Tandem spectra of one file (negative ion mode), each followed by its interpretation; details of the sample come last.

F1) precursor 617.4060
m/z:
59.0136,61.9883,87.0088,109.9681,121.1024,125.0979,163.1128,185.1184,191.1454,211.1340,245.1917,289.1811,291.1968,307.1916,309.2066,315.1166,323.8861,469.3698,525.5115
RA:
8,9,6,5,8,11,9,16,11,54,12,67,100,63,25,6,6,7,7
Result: Best ion formula, uncertain: C36H57O8-. Energy setting: 27.5.
Peak assignments: m/z 469.3698 C31H49O3-; m/z 309.2066 C18H29O4-; m/z 307.1916 C18H27O4-; m/z 291.1968 C18H27O3-; m/z 289.1811 C18H25O3-; m/z 245.1917 C17H25O-; m/z 211.1340 C12H19O3-; m/z 185.1184 C10H17O3-; m/z 163.1128 C11H15O-; m/z 125.0979 C8H13O-; m/z 121.1024 C9H13-; m/z 87.0088 C3H3O3-; m/z 59.0136 C2H3O2-

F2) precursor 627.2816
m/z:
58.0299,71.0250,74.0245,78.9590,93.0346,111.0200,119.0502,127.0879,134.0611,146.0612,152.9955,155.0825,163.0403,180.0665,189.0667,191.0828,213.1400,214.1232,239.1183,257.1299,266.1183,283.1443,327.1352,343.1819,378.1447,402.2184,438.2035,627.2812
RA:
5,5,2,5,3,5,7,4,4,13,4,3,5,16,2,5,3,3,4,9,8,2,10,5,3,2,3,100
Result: Small ions: 155.0825 C7H11N2O2-, 127.0879 C6H11N2O-, 111.0200 C4H3N2O2-, 93.0346 C6H5O-, 74.0245 C2H4NO2-, 71.0250 C2H3N2O-, 58.0299 C2H4NO-. Often a marker: 93.0346 (phenolate); isomers are possible. No confident formula. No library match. Energy setting: 27.5.

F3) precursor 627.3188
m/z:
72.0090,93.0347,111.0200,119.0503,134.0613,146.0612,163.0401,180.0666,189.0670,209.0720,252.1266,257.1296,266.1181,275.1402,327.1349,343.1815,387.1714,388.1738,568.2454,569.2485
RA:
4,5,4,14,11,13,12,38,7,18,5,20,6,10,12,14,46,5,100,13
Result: Losses from the precursor: C3H9N to 568.2454. Small ions: 93.0347 C6H5O-. Formula candidates: C36H43N4O6- 0.19. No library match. Energy setting: 27.5.

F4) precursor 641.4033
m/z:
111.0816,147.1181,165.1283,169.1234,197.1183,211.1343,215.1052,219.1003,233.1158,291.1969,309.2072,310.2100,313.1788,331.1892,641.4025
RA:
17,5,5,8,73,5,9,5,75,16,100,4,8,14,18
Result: Small ions: 169.1234 C10H17O2-, 165.1283 C11H17O-, 147.1181 C11H15-, 111.0816 C7H11O-. No confident formula. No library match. Energy setting: 27.5.

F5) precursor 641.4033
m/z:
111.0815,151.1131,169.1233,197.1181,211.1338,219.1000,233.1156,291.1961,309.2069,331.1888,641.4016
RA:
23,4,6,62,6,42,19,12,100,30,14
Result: Small ions: 169.1233 C10H17O2-, 111.0815 C7H11O-. No confident formula. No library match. Energy setting: 27.5.

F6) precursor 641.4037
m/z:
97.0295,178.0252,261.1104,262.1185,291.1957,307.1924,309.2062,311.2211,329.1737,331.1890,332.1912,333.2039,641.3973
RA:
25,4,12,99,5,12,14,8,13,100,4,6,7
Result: Small ions: 97.0295 C5H5O2-. No confident formula. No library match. Energy setting: 27.5.

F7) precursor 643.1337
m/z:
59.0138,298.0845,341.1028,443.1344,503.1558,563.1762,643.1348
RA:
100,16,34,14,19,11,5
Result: Losses from the precursor: SO3 to 563.1762. Small ions: 59.0138 C2H3O2-. No confident formula. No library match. Energy setting: 27.5.

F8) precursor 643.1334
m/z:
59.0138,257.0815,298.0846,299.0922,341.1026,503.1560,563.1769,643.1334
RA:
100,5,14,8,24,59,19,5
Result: Losses from the precursor: SO3 to 563.1769. Small ions: 59.0138 C2H3O2-. No confident formula. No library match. Energy setting: 27.5.

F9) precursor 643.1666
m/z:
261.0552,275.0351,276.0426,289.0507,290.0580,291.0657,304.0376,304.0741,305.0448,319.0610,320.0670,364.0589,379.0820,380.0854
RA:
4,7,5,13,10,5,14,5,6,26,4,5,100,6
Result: C31H31O15-; most likely C29H28O13 as [M+CH3COO]-. No structure assigned. Likely class: Lignan glycosides. Energy setting: 27.5.
Peak assignments: m/z 379.0820 C21H15O7-; m/z 319.0610 C19H11O5-; m/z 291.0657 C18H11O4-; m/z 290.0580 C18H10O4-•; m/z 261.0552 C17H9O3-

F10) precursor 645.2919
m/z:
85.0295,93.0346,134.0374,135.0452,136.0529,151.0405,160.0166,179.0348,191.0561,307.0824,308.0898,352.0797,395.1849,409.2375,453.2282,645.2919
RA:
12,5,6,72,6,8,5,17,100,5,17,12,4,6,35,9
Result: Small ions: 93.0346 C6H5O-, 85.0295 C4H5O2-. No confident formula. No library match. Energy setting: 27.5.

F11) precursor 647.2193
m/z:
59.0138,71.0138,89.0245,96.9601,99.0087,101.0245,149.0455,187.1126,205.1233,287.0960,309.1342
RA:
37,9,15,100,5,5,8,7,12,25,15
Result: C28H39O17-; most likely C28H40O17 as [M-H]-. No structure assigned. Energy setting: 27.5.

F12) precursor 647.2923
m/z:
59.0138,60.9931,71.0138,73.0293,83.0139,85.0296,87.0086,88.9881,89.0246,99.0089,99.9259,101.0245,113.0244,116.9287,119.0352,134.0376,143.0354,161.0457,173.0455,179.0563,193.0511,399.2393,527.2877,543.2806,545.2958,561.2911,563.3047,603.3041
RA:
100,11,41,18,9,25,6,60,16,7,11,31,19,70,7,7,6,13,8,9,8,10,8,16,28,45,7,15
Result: C30H47O15-; most likely C30H48O15 as [M-H]-. No structure assigned. Energy setting: 27.5.
Peak assignments: m/z 603.3041 C29H47O13- (CO2 lost); m/z 561.2911 C27H45O12- (C3H2O3 lost); m/z 545.2958 C27H45O11-; m/z 543.2806 C27H43O11-; m/z 527.2877 C27H43O10-; m/z 399.2393 C21H35O7-; m/z 193.0511 C10H9O4-; m/z 179.0563 C6H11O6-; m/z 173.0455 C7H9O5-; m/z 161.0457 C6H9O5-; m/z 143.0354 C6H7O4-; m/z 119.0352 C4H7O4-; m/z 113.0244 C5H5O3-; m/z 101.0245 C4H5O3-; m/z 99.0089 C4H3O3-; m/z 89.0246 C3H5O3-; m/z 88.9881 C2HO4-; m/z 87.0086 C3H3O3-; m/z 85.0296 C4H5O2-; m/z 83.0139 C4H3O2-; m/z 73.0293 C3H5O2-; m/z 71.0138 C3H3O2-; m/z 60.9931 CHO3-; m/z 59.0138 C2H3O2-

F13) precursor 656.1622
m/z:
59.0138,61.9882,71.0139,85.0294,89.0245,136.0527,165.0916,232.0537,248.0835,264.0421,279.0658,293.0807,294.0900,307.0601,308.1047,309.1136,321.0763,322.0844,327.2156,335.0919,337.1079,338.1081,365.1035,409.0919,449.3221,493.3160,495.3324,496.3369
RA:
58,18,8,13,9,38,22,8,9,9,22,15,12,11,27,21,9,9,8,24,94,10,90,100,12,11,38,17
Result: Small ions: 89.0245 C3H5O3-, 85.0294 C4H5O2-, 71.0139 C3H3O2-, 59.0138 C2H3O2-. No confident formula. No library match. Energy setting: 27.5.

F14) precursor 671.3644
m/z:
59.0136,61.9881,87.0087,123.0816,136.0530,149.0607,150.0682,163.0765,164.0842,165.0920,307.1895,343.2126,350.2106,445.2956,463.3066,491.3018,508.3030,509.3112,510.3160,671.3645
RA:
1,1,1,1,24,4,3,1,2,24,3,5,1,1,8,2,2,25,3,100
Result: Losses from the precursor: C6H10O5 to 509.3112. Small ions: 123.0816 C8H11O-, 59.0136 C2H3O2-. No confident formula. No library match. Energy setting: 27.5.

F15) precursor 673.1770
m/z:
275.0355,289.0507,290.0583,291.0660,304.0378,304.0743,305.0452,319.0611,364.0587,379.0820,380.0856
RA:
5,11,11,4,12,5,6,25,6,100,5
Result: [M-H]- of C32H34O16; a weak lead is COc1cc2c(OC3OCC(O)C(O)C3OC3OC(CO)C(O)C(O)C3O)c3c(c(-c4ccc5c(c4)OCO5)c2cc1OC)C(=O)OC3 or something close to it. Likely class: Lignan glycosides. Energy setting: 27.5.
Peak assignments: m/z 379.0820 C21H15O7-; m/z 319.0611 C19H11O5-; m/z 291.0660 C18H11O4-; m/z 290.0583 C18H10O4-•

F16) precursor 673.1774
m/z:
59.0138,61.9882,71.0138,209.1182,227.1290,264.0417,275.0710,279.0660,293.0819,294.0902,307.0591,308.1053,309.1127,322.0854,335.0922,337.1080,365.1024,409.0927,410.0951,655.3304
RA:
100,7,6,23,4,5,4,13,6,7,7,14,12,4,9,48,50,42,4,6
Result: Small ions: 71.0138 C3H3O2-, 59.0138 C2H3O2-. No confident formula. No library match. Energy setting: 27.5.

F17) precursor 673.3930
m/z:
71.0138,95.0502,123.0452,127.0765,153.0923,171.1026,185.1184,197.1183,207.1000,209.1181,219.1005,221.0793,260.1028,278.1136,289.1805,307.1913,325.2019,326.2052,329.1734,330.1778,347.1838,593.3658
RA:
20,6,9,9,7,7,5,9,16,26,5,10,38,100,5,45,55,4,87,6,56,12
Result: Small ions: 171.1026 C9H15O3-, 153.0923 C9H13O2-, 127.0765 C7H11O2-, 123.0452 C7H7O2-, 95.0502 C6H7O-, 71.0138 C3H3O2-. No confident formula. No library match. Energy setting: 27.5.

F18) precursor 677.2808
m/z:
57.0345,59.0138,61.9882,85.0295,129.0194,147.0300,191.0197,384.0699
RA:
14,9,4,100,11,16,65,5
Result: Best ion formula, uncertain: C34H45O14-. Energy setting: 27.5.
Peak assignments: m/z 191.0197 C6H7O7-; m/z 147.0300 C5H7O5-; m/z 129.0194 C5H5O4-; m/z 85.0295 C4H5O2-; m/z 59.0138 C2H3O2-; m/z 57.0345 C3H5O-

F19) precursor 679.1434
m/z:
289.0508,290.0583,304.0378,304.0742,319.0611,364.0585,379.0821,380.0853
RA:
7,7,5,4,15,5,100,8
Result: [M+Cl]- of C31H32O15; a weak lead is Procumbenoside A, COc1cc2c(OC3OCC(O)(CO)C3OC3OCC(O)C(O)C3O)c3c(c(-c4ccc5c(c4)OCO5)c2cc1OC)C(=O)OC3 or something close to it. Likely class: Lignan glycosides. Energy setting: 27.5.
Peak assignments: m/z 379.0821 C21H15O7-; m/z 319.0611 C19H11O5-
Chance of each structure for C31H32O15 [M+Cl]-: Procumbenoside A, COc1cc2c(OC3OCC(O)(CO)C3OC3OCC(O)C(O)C3O)c3c(c(-c4ccc5c(c4)OCO5)c2cc1OC)C(=O)OC3, p=0.10; COc1cc2c(OC3OCC(O)(CO)C3OC3OCC(O)(CO)C3O)c3c(c(-c4ccc5c(c4)OCO5)c2cc1OC)C(=O)OC3 (in silico), p=0.03; none of these, p=0.87

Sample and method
Source given for the study: Rostellularia procumbens
Mass spectrometer: Q Exactive
Title: Reference metabolome of Rostellularia procumbens, several tissues, redundant spectra removed
